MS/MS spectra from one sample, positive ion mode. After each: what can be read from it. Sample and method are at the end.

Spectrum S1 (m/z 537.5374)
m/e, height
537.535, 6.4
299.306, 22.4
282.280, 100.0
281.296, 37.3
[M+H]+ of C34H68N2O2; probably N-[2-(hexadecanoylamino)ethyl]hexadecanamide, CCCCCCCCCCCCCCCC(=O)NCCNC(=O)CCCCCCCCCCCCCCC or a near isomer. Class: Fatty Acyls. Confidence 0.72. tR 804 s.
Possible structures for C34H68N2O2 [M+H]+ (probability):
N-[2-(hexadecanoylamino)ethyl]hexadecanamide, CCCCCCCCCCCCCCCC(=O)NCCNC(=O)CCCCCCCCCCCCCCC 0.72
2-hexyl-N-[2-(2-hexyldecanoylamino)ethyl]decanamide, CCCCCCCCC(CCCCCC)C(=O)NCCNC(=O)C(CCCCCC)CCCCCCCC 0.04
other 0.24
Peak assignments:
m/z 537.535 precursor
m/z 299.306 C18H39N2O+
m/z 282.280 C18H36NO+
m/z 281.296 C18H37N2+

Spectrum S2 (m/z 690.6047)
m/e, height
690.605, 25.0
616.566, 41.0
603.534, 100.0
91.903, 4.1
Tentative composition C43H80NO5+. This scan alone may not settle the call. Confidence 0.81. tR 804 s.
Peak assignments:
m/z 690.605 precursor
m/z 616.566 C40H74NO3+ (C3H6O2 lost)
m/z 603.534 C39H71O4+ (C4H9NO lost)

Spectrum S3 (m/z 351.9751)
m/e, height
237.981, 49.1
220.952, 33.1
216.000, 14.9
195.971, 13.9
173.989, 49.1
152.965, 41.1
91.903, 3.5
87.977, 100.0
Likely inorganic or metal-containing ion. Confidence 0.80. tR 805 s.

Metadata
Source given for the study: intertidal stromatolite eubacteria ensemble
Mass spectrometer: Q Exactive
Preparation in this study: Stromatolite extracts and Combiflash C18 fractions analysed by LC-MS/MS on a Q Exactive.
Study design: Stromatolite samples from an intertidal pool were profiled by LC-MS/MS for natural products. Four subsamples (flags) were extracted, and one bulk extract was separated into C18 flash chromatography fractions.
Setting: intertidal pool
Title: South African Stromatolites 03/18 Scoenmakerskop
